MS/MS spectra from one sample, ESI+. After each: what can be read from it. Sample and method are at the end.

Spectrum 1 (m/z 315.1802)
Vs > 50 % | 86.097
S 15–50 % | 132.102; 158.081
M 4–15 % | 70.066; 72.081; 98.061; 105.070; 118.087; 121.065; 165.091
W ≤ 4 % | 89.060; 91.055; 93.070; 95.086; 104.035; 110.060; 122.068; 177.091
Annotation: Low-mass fragments fit 132.102 C6H14NO2+, 105.070 C8H9+, 98.061 C5H8NO+, 86.097 C5H12N+. No confident formula. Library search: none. RT = 9.5 min

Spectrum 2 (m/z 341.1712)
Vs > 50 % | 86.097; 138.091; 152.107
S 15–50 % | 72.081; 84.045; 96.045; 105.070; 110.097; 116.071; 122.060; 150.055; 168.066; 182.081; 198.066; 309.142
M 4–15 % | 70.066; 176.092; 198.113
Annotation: Likely formula C16H24N2O6 ([M+H]+, ion C16H25N2O6+). This scan alone may not settle the call. RT = 9.5 min.
Peak formulas, by exact mass: 198.113 C10H16NO3+; 182.081 C9H12NO3+; 176.092 C7H14NO4+; 168.066 C8H10NO3+; 152.107 C9H14NO+; 150.055 C8H8NO2+; 138.091 C8H12NO+; 122.060 C7H8NO+; 116.071 C5H10NO2+; 110.097 C7H12N+; 105.070 C8H9+; 96.045 C5H6NO+; 86.097 C5H12N+; 84.045 C4H6NO+; 72.081 C4H10N+; 70.066 C4H8N+
Candidates for C16H24N2O6 [M+H]+, with the chance of each: Pirisudanol, Cc1ncc(COC(=O)CCC(=O)OCCN(C)C)c(CO)c1O (0.23); other (0.77)

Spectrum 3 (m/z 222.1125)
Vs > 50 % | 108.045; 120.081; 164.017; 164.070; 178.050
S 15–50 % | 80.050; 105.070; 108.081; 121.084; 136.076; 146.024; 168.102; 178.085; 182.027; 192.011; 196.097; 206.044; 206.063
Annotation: Likely formula C12H15NO3 ([M+H]+, ion C12H16NO3+). RT = 9.5 min.
Peak formulas, by exact mass: 196.097 C10H14NO3+ (C2H2 lost); 178.050 C9H8NO3+ (C3H8 lost); 168.102 C9H14NO2+ (C3H2O lost); 164.070 C9H10NO2+ (C3H6O lost); 136.076 C8H10NO+ (C4H6O2 lost); 120.081 C8H10N+; 108.081 C7H10N+; 108.045 C6H6NO+; 105.070 C8H9+; 80.050 C5H6N+

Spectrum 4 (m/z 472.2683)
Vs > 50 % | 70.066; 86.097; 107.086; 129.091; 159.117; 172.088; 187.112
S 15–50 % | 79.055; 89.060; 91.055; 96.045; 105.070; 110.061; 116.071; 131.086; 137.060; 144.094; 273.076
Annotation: Composition C27H38NO6+; not identified further. This scan alone may not settle the call. RT = 9.5 min.
Peak formulas, by exact mass: 273.076 C15H13O5+; 187.112 C13H15O+; 172.088 C12H12O+•; 159.117 C12H15+; 144.094 C11H12+•; 137.060 C8H9O2+; 131.086 C10H11+; 129.091 C7H13O2+; 116.071 C5H10NO2+; 110.061 C6H8NO+; 107.086 C8H11+; 105.070 C8H9+; 96.045 C5H6NO+; 91.055 C7H7+; 86.097 C5H12N+; 79.055 C6H7+; 70.066 C4H8N+

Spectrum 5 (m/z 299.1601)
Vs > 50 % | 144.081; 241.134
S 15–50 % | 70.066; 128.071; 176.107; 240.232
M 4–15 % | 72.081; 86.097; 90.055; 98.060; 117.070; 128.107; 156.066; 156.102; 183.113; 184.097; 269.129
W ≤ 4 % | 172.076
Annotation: Tentatively CCC(C)C(NC(=O)C1CO1)C(=O)N1CCCC1C(=O)O or a related isomer (C14H22N2O5, [M+H]+). Class: Carboxylic acids and derivatives. This scan alone may not settle the call. RT = 9.5 min.
Peak formulas, by exact mass: 184.097 C9H14NO3+; 183.113 C9H15N2O2+; 176.107 C11H14NO+; 156.102 C8H14NO2+; 156.066 C7H10NO3+; 144.081 C10H10N+; 128.107 C7H14NO+; 128.071 C6H10NO2+; 117.070 C9H9+; 98.060 C5H8NO+; 90.055 C3H8NO2+; 86.097 C5H12N+; 72.081 C4H10N+; 70.066 C4H8N+
Candidates for C14H22N2O5 [M+H]+, with the chance of each: CCC(C)C(NC(=O)C1CO1)C(=O)N1CCCC1C(=O)O (0.15); other (0.85)

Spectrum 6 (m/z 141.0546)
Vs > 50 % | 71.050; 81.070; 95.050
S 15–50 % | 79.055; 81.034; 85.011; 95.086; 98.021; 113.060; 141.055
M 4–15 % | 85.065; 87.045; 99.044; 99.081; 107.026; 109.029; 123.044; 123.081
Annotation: Likely formula C7H8O3 ([M+H]+, ion C7H9O3+). RT = 9.5 min.
Peak formulas, by exact mass: 141.055 C7H9O3+ precursor; 123.044 C7H7O2+ (H2O lost); 113.060 C6H9O2+ (CO lost); 109.029 C6H5O2+ (CH4O lost); 99.044 C5H7O2+ (C2H2O lost); 95.050 C6H7O+ (CH2O2 lost); 87.045 C4H7O2+ (C3H2O lost); 85.065 C5H9O+ (C2O2 lost); 81.034 C5H5O+ (C2H4O2 lost); 79.055 C6H7+ (CH2O3 lost); 71.050 C4H7O+ (C3H2O2 lost)

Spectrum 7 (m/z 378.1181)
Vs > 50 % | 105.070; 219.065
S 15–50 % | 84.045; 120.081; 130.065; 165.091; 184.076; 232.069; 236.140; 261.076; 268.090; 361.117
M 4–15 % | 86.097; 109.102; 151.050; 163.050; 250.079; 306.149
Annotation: Ranked ion formulas (unconfirmed): C18H20NO8+, score 0.77. If C18H20NO8+: fragments: 261.076 C14H13O5+, 219.065 C12H11O4+, 184.076 C12H10NO+, 165.091 C10H13O2+, 109.102 C8H13+, 105.070 C8H9+. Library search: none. RT = 9.5 min

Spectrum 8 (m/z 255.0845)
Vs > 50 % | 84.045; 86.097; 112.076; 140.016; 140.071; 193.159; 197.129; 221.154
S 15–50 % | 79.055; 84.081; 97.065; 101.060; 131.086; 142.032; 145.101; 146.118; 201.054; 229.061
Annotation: Neutral losses: 3 H2O to 201.054. Low-mass fragments fit 131.086 C10H11+, 112.076 C6H10NO+, 101.060 C5H9O2+, 97.065 C6H9O+, 84.081 C5H10N+, 84.045 C4H6NO+, 79.055 C6H7+. Possible markers: 84.081 (lysine or pipecolate immonium), 84.045 (glutamate or glutamine fragment). No confident formula. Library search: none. RT = 9.4 min

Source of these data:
Organism listed for the study: Streptomyces
Acquired on: Q Exactive
Extract: methanol
Genotype: wild type
Data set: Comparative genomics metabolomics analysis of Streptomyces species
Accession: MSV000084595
